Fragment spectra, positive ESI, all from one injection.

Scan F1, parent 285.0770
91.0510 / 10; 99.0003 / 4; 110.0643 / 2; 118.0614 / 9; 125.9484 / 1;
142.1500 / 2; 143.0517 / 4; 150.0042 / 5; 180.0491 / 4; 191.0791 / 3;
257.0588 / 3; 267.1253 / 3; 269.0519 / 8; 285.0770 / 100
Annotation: Best ion formula, uncertain: C16H14ClN2O+. This scan alone may not settle the call. Observed at 8.5 min.

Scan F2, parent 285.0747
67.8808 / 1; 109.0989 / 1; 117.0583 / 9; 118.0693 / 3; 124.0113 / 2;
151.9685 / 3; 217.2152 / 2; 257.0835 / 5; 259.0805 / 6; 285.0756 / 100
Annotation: Best ion formula, uncertain: C16H14ClN2O+. This scan alone may not settle the call. Observed at 8.6 min.

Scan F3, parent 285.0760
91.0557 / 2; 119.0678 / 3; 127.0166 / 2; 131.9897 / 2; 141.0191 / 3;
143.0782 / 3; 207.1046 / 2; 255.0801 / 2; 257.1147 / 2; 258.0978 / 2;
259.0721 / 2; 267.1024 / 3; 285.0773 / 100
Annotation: Best ion formula, uncertain: C16H14ClN2O+. This scan alone may not settle the call. Observed at 8.7 min.

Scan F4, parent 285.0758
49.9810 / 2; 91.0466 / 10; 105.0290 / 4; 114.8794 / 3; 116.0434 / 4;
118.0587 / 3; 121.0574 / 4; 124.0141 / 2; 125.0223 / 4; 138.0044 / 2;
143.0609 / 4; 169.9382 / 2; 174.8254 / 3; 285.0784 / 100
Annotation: Best ion formula, uncertain: C16H14ClN2O+. This scan alone may not settle the call. Observed at 8.7 min.

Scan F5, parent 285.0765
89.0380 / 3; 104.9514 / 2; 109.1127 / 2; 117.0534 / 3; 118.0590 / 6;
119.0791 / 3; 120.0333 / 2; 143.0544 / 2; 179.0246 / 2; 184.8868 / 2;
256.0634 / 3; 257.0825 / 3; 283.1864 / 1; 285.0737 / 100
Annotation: Precursor loses CO to 257.0825. Small ions: 117.0534 C5H9O3+. Observed at 8.7 min.

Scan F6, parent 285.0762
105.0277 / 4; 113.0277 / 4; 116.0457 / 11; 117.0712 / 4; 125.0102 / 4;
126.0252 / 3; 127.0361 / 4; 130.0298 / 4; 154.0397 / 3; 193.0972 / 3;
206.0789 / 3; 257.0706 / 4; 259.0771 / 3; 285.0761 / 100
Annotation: No confident match or formula. Observed at 8.8 min.

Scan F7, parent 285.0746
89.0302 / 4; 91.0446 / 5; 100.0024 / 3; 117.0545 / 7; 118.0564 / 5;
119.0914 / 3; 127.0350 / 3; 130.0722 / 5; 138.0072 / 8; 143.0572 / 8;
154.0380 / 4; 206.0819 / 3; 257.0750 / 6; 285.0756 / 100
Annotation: Best ion formula, uncertain: C16H14ClN2O+. This scan alone may not settle the call. Observed at 8.8 min.

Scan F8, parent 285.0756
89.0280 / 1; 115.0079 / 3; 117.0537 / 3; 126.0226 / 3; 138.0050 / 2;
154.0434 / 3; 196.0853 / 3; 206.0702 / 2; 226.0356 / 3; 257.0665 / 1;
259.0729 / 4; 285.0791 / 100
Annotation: Best ion formula, uncertain: C16H14ClN2O+. This scan alone may not settle the call. Observed at 8.9 min.

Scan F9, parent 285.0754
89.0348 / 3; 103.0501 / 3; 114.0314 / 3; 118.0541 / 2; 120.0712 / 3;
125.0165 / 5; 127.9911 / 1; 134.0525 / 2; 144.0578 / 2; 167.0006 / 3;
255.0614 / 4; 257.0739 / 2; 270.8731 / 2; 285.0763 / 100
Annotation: Best ion formula, uncertain: C16H14ClN2O+. This scan alone may not settle the call. Observed at 8.9 min.

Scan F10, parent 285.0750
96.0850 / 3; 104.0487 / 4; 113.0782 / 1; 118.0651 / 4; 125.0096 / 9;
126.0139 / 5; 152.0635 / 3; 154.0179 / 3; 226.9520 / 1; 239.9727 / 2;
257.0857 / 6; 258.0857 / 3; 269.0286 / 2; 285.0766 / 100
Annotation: Best ion formula, uncertain: C16H14ClN2O+. This scan alone may not settle the call. Observed at 8.9 min.

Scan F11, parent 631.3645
133.0938 / 9; 311.1265 / 10 [C19H19O4+]; 347.2668 / 13; 365.2779 / 10; 383.3008 / 16;
384.3040 / 10; 389.9642 / 10; 401.3015 / 100 [C26H41O3+]; 402.3002 / 33; 403.3226 / 12 [C26H43O3+];
419.3179 / 89 [C26H43O4+]; 420.3170 / 22; 437.3377 / 12 [C30H45O2+]; 577.3262 / 20
Annotation: Best ion formula, uncertain: C32H55O12+. Observed at 9.0 min.

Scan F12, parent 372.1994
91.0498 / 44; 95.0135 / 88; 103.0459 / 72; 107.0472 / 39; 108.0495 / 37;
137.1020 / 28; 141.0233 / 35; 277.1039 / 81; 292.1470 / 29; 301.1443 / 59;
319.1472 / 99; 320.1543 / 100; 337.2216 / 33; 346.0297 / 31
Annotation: No confident match or formula. Observed at 9.1 min.

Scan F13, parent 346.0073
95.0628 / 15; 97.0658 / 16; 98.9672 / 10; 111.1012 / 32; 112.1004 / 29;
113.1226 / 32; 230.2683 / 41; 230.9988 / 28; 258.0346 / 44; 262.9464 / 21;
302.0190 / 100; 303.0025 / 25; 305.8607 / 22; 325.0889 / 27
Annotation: Precursor loses HNCO to 303.0025, CO2 to 302.0190. Small ions: 97.0658 C6H9O+. Observed at 9.3 min.

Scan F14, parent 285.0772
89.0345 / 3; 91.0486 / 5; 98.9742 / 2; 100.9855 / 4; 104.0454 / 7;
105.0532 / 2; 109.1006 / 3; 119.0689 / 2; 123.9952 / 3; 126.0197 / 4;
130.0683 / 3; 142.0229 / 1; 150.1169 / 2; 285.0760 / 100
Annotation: Small ions: 119.0689 C5H11O3+, 105.0532 C4H9O3+. Observed at 9.4 min.

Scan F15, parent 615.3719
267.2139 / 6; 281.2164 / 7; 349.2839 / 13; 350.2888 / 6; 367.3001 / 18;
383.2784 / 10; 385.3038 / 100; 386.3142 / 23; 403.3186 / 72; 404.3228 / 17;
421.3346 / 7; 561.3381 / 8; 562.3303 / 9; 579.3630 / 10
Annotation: The ion is C32H55O11+. This scan alone may not settle the call. Observed at 10.0 min.

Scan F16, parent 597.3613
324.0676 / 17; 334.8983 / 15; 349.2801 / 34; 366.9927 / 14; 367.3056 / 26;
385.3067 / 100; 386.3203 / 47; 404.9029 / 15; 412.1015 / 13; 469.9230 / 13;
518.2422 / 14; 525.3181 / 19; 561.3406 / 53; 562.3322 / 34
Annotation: Best ion formula, uncertain: C32H53O10+. Observed at 10.1 min.

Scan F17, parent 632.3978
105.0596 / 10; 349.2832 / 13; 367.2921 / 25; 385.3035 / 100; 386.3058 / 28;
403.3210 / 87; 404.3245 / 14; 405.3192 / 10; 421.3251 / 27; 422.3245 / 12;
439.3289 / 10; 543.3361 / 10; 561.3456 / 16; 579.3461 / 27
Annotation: The ion is C32H58NO11+. Another ion of the same compound would help confirm this. Observed at 10.1 min.

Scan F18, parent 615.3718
107.0817 / 9; 323.2625 / 7; 349.2924 / 7 [C19H41O5+]; 350.3026 / 8; 367.2917 / 6;
368.2920 / 5; 385.3080 / 100 [C26H41O2+]; 386.3106 / 15; 387.3091 / 8 [C22H43O5+]; 403.3207 / 46 [C26H43O3+];
404.3275 / 14; 561.3381 / 9 [C32H49O8+ (loss of 3 H2O)]; 562.3435 / 7; 579.3671 / 8
Annotation: Ion C32H55O11+, likely [M+H]+ of C32H54O11; structure open. Observed at 10.1 min.

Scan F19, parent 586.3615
99.0812 / 11 [C6H11O+]; 105.0630 / 12; 121.0453 / 14; 122.1025 / 9; 253.8496 / 10;
285.0731 / 10 [C16H13O5+]; 341.2616 / 10; 355.2531 / 11; 357.2786 / 100 [C24H37O2+]; 358.2699 / 35;
374.2847 / 9 [C27H36N+]; 375.2848 / 11 [C24H39O3+]; 531.2877 / 9; 562.8367 / 10
Annotation: Best ion formula, uncertain: C30H52NO10+. This scan alone may not settle the call. Observed at 10.4 min.
Candidates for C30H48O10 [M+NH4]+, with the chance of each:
- chenodeoxycholoyl-24-O-(beta-glucuronate), CC(CCC(=O)OC1OC(C(=O)O)C(O)C(O)C1O)C1CCC2C3C(O)CC4CC(O)CCC4(C)C3CCC12C (0.13)
- hyodeoxycholoyl-24-O-(beta-glucuronate), CC(CCC(=O)OC1OC(C(=O)O)C(O)C(O)C1O)C1CCC2C3CC(O)C4CC(O)CCC4(C)C3CCC12C (0.08)
- deoxycholoyl-24-O-(beta-glucuronate), CC(CCC(=O)OC1OC(C(=O)O)C(O)C(O)C1O)C1CCC2C3CCC4CC(O)CCC4(C)C3CC(O)C12C (0.07)
- deoxycholic acid 3-glucuronide, CC(CCC(=O)O)C1CCC2C3CCC4CC(OC5OC(C(=O)O)C(O)C(O)C5O)CCC4(C)C3CC(O)C12C (0.04)
- other (0.68)

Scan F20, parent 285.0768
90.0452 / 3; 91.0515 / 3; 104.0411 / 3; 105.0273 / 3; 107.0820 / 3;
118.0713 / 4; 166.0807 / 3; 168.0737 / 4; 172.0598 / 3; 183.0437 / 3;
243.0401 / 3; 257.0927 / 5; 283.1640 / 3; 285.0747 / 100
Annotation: Best ion formula, uncertain: C16H14ClN2O+. This scan alone may not settle the call. Observed at 10.5 min.

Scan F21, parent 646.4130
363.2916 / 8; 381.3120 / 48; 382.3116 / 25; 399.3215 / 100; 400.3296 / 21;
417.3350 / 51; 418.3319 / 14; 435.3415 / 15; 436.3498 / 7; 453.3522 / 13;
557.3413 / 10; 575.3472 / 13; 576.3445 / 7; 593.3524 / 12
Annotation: Ion C33H60NO11+, likely [M+NH4]+ of C33H56O11; structure open. Observed at 10.7 min.

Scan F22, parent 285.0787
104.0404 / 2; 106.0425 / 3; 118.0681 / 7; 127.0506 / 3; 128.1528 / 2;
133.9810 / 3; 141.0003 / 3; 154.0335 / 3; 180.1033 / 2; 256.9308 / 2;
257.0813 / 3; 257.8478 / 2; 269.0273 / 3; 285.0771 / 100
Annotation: The ion is C16H14ClN2O+. This scan alone may not settle the call. Observed at 10.9 min.

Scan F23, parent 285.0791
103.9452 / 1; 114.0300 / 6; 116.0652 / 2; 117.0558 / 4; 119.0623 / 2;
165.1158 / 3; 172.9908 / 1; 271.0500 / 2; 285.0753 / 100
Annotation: Best ion formula, uncertain: C16H14ClN2O+. This scan alone may not settle the call. Observed at 11.1 min.

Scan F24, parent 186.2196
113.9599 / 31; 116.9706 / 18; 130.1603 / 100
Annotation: Best ion formula, uncertain: C12H28N+. This scan alone may not settle the call. Observed at 11.1 min.

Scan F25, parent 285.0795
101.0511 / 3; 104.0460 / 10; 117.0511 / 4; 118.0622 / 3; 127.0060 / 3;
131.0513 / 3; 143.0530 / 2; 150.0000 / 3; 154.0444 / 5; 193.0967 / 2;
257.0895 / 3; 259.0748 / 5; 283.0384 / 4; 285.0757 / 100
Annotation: Best ion formula, uncertain: C16H14ClN2O+. This scan alone may not settle the call. Observed at 11.1 min.

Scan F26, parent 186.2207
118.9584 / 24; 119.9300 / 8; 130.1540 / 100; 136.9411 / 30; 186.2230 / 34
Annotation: Best ion formula, uncertain: C12H28N+. Some main peaks are unassigned, so the spectrum may be mixed. Observed at 11.5 min.

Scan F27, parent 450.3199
106.0749 / 8; 107.0810 / 9; 119.0891 / 7; 123.1089 / 4; 133.0969 / 5;
278.1683 / 9; 321.2599 / 15; 339.2649 / 17 [C24H35O+]; 414.2979 / 100 [C26H40NO3+ (loss of 2 H2O)]; 415.2964 / 19;
416.2829 / 4; 432.3615 / 5; 448.3490 / 5
Annotation: Ion C26H44NO5+, likely [M+H]+ of C26H43NO5; structure open. Observed at 11.6 min.
Candidates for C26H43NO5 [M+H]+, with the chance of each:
- glycodeoxycholic acid, CC(CCC(=O)NCC(=O)O)C1CCC2C3CCC4CC(O)CCC4(C)C3CC(O)C12C (0.30)
- Glycohyodeoxycholic acid, CC(CCC(=O)NCC(=O)O)C1CCC2C3CC(O)C4CC(O)CCC4(C)C3CCC12C (0.05)
- other (0.65)

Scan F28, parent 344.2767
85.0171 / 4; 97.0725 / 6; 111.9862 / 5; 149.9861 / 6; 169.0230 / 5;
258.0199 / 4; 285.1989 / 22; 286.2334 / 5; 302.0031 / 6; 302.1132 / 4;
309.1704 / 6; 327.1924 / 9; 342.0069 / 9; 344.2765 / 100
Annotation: Best ion formula, uncertain: C19H38NO4+. This scan alone may not settle the call. Observed at 11.9 min.

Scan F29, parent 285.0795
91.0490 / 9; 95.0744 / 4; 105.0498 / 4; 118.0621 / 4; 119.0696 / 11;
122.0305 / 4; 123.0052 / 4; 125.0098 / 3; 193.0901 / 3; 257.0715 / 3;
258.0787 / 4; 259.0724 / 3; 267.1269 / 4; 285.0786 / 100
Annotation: Best ion formula, uncertain: C16H14ClN2O+. This scan alone may not settle the call. Observed at 12.2 min.

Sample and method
Organism or sample type: Homo sapiens
Instrument: micrOTOF-Q II
Extract: acetonitrile-methanol (1:1)
Material: blood
Method: reverse phase C18, ESI positive, micrOTOF-Q II
Clinical group: COVID-19 (SARS-CoV-2), hospitalized
Study: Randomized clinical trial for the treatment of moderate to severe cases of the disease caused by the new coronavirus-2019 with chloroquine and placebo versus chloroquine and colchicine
Keywords: SARS-CoV-2, Covid-19, chloroquine, colchicine, CoronaMassKB
Repository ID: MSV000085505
